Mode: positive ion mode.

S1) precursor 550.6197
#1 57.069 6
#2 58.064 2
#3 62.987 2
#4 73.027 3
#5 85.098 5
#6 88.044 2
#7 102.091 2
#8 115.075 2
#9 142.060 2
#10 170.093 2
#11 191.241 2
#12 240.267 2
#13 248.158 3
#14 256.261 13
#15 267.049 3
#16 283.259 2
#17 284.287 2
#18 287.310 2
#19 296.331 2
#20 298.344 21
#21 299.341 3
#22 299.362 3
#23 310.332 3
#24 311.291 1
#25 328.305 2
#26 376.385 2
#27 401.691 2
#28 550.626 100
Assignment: Low-mass fragments fit 73.027 C3H5O2+, 58.064 C3H8N+, 57.069 C4H9+. RT = 3.6 min

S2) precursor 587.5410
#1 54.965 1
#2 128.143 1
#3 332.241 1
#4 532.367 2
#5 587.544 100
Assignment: Tentative composition C36H72N2NaO2+. This ion alone may not settle the call. RT = 3.6 min

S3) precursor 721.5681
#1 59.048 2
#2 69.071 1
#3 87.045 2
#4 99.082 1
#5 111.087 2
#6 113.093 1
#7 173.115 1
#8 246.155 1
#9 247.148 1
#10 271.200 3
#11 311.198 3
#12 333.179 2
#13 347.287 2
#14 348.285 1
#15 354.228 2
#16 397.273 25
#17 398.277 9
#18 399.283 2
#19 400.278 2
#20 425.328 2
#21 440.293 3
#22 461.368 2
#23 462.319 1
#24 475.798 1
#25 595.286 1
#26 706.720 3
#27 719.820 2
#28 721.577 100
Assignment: Low-mass fragments fit 87.045 C4H7O2+, 59.048 C3H7O+. RT = 3.6 min

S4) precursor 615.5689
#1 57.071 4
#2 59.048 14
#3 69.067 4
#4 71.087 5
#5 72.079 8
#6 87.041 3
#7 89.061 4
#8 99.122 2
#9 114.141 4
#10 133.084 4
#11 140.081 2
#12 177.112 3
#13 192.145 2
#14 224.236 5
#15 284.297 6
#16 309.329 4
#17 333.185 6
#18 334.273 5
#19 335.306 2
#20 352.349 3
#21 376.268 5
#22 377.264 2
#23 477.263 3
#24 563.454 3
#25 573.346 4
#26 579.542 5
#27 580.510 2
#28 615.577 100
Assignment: Low-mass fragments fit 89.061 C4H9O2+, 72.079 C4H10N+, 71.087 C5H11+, 59.048 C3H7O+. Commonly read as 89.061 (polyethylene glycol unit), though other structures fit. RT = 3.7 min

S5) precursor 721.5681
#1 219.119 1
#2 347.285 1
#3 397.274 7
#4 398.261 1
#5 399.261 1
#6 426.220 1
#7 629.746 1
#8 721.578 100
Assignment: Tentative composition C45H78NaO5+. RT = 3.7 min.
Ranked candidates for C45H78O5 [M+Na]+: CCCCCCCCCC=CCCCCCCCCCC(=O)OC1CCC2(C)C(CCC3C2CC(O)C2(C)C(C(C)CCC(=O)O)CCC32)C1 (0.38); none of these (0.62)

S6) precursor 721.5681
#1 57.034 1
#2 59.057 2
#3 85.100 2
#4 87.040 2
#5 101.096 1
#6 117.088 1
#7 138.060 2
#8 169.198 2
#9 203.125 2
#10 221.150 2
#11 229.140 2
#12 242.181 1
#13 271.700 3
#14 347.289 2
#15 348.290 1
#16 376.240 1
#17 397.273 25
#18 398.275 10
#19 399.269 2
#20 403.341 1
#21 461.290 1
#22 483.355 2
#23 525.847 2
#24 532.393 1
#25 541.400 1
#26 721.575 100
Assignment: Low-mass fragments fit 85.100 C6H13+, 57.034 C3H5O+. RT = 3.7 min

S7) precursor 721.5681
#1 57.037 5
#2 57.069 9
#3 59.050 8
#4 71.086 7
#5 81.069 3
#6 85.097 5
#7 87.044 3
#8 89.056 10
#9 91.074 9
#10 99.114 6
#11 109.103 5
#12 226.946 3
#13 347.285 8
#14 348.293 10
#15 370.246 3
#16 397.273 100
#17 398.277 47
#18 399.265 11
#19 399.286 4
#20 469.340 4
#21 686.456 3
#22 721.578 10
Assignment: Low-mass fragments fit 91.074 C4H11O2+, 71.086 C5H11+, 59.050 C3H7O+, 57.069 C4H9+. RT = 3.7 min

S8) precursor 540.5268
#1 69.068 1 "C5H9+"
#2 70.067 1
#3 89.076 2
#4 111.079 1 "C7H11O+"
#5 238.247 1
#6 256.263 8 "C16H34NO+"
#7 257.270 1
#8 269.245 1 "C17H33O2+"
#9 274.270 1
#10 283.262 6 "C18H35O2+"
#11 284.264 1
#12 284.294 9 "C18H38NO+"
#13 285.311 1
#14 311.291 4 "C20H39O2+"
#15 312.287 2 "C19H38NO2+"
#16 313.293 1
#17 391.228 1
#18 421.271 1
#19 522.513 1
#20 540.533 100 "precursor"
Assignment: Tentative composition C34H70NO3+. This scan alone may not settle the call. RT = 3.7 min

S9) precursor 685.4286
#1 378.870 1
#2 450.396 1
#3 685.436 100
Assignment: The ion is C42H63NaO4P+. This ion alone may not settle the call. RT = 3.8 min

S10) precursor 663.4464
#1 57.071 1 "C4H9+ (*C(C)(C)C)"
#2 383.137 1 "C22H24O4P+"
#3 439.193 1
#4 493.456 1
#5 495.267 2 "C30H40O4P+"
#6 496.273 1
#7 551.323 6 "C34H48O4P+"
#8 552.323 2
#9 607.392 13 "C38H56O4P+ (loss of C4H8)"
#10 608.392 5
#11 609.397 1
#12 663.454 100 "precursor"
Assignment: Likely Tris(2,4-di-tert-butylphenyl)phosphate, CC(C)(C)c1ccc(OP(=O)(Oc2ccc(C(C)(C)C)cc2C(C)(C)C)Oc2ccc(C(C)(C)C)cc2C(C)(C)C)c(C(C)(C)C)c1 (C42H63O4P, [M+H]+). Likely class: Organic phosphoric acids and derivatives. RT = 3.8 min.
Ranked candidates for C42H63O4P [M+H]+: Tris(2,4-di-tert-butylphenyl)phosphate, CC(C)(C)c1ccc(OP(=O)(Oc2ccc(C(C)(C)C)cc2C(C)(C)C)Oc2ccc(C(C)(C)C)cc2C(C)(C)C)c(C(C)(C)C)c1 (0.88); none of these (0.12)

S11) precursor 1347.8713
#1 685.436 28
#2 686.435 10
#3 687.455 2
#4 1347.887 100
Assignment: The ion is C84H126NaO8P2+. This ion alone may not settle the call. RT = 3.8 min

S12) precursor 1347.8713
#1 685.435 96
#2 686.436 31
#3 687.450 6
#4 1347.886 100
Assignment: The ion is C84H126NaO8P2+. This ion alone may not settle the call. Much of the strong signal is not assigned to this ion. RT = 3.8 min

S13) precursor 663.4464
#1 439.195 1
#2 495.268 1 "C30H40O4P+"
#3 496.264 1
#4 551.324 3 "C34H48O4P+"
#5 552.333 2
#6 553.349 1
#7 607.389 9 "C38H56O4P+ (loss of C4H8)"
#8 607.769 1
#9 608.396 5
#10 609.389 2
#11 663.454 100 "precursor"
Assignment: Likely Tris(2,4-di-tert-butylphenyl)phosphate, CC(C)(C)c1ccc(OP(=O)(Oc2ccc(C(C)(C)C)cc2C(C)(C)C)Oc2ccc(C(C)(C)C)cc2C(C)(C)C)c(C(C)(C)C)c1 (C42H63O4P, [M+H]+). Likely class: Organic phosphoric acids and derivatives. RT = 3.8 min.
Ranked candidates for C42H63O4P [M+H]+: Tris(2,4-di-tert-butylphenyl)phosphate, CC(C)(C)c1ccc(OP(=O)(Oc2ccc(C(C)(C)C)cc2C(C)(C)C)Oc2ccc(C(C)(C)C)cc2C(C)(C)C)c(C(C)(C)C)c1 (0.88); none of these (0.12)

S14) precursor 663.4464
#1 57.069 6 "C4H9+ (*C(C)(C)C)"
#2 383.138 4 "C22H24O4P+"
#3 439.205 4 "C26H32O4P+"
#4 495.268 25 "C30H40O4P+"
#5 496.273 10
#6 551.326 27 "C34H48O4P+"
#7 552.334 18
#8 553.337 7
#9 607.391 95 "C38H56O4P+ (loss of C4H8)"
#10 608.395 53
#11 609.407 6 "C38H58O4P+ (loss of C4H6)"
#12 663.454 100 "precursor"
Assignment: Likely Tris(2,4-di-tert-butylphenyl)phosphate, CC(C)(C)c1ccc(OP(=O)(Oc2ccc(C(C)(C)C)cc2C(C)(C)C)Oc2ccc(C(C)(C)C)cc2C(C)(C)C)c(C(C)(C)C)c1 (C42H63O4P, [M+H]+). Likely class: Organic phosphoric acids and derivatives. RT = 3.8 min.
Ranked candidates for C42H63O4P [M+H]+: Tris(2,4-di-tert-butylphenyl)phosphate, CC(C)(C)c1ccc(OP(=O)(Oc2ccc(C(C)(C)C)cc2C(C)(C)C)Oc2ccc(C(C)(C)C)cc2C(C)(C)C)c(C(C)(C)C)c1 (0.88); none of these (0.12)

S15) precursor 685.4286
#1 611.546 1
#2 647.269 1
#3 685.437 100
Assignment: The ion is C42H63NaO4P+. This ion alone may not settle the call. RT = 3.8 min

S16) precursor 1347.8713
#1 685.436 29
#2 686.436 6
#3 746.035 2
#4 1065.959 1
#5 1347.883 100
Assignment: The ion is C84H126NaO8P2+. This ion alone may not settle the call. RT = 3.8 min

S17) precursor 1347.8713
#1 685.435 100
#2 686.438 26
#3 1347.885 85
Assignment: The ion is C84H126NaO8P2+. This ion alone may not settle the call. Much of the strong signal is not assigned to this ion. RT = 3.8 min

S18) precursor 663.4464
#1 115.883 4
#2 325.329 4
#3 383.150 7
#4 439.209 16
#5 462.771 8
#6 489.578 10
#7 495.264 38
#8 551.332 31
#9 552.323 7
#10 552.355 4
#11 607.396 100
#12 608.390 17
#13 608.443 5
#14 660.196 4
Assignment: Tentative composition C42H64O4P+. This scan alone may not settle the call. RT = 3.8 min

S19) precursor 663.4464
#1 57.067 8
#2 439.201 8 "C26H32O4P+"
#3 495.265 37 "C30H40O4P+"
#4 496.267 7
#5 551.327 37 "C34H48O4P+"
#6 552.338 11
#7 607.391 95 "C38H56O4P+ (loss of C4H8)"
#8 608.391 72
#9 609.391 9
#10 663.453 100 "precursor"
Assignment: Likely Tris(2,4-di-tert-butylphenyl)phosphate, CC(C)(C)c1ccc(OP(=O)(Oc2ccc(C(C)(C)C)cc2C(C)(C)C)Oc2ccc(C(C)(C)C)cc2C(C)(C)C)c(C(C)(C)C)c1 (C42H63O4P, [M+H]+). Likely class: Organic phosphoric acids and derivatives. RT = 3.8 min.
Ranked candidates for C42H63O4P [M+H]+: Tris(2,4-di-tert-butylphenyl)phosphate, CC(C)(C)c1ccc(OP(=O)(Oc2ccc(C(C)(C)C)cc2C(C)(C)C)Oc2ccc(C(C)(C)C)cc2C(C)(C)C)c(C(C)(C)C)c1 (0.88); none of these (0.12)

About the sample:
Sample origin: Antarctic bacteria
Instrument: Agilent QTOF
This injection: medium: SCA; treatment: sodium nitroprusside (SNP)
Dataset: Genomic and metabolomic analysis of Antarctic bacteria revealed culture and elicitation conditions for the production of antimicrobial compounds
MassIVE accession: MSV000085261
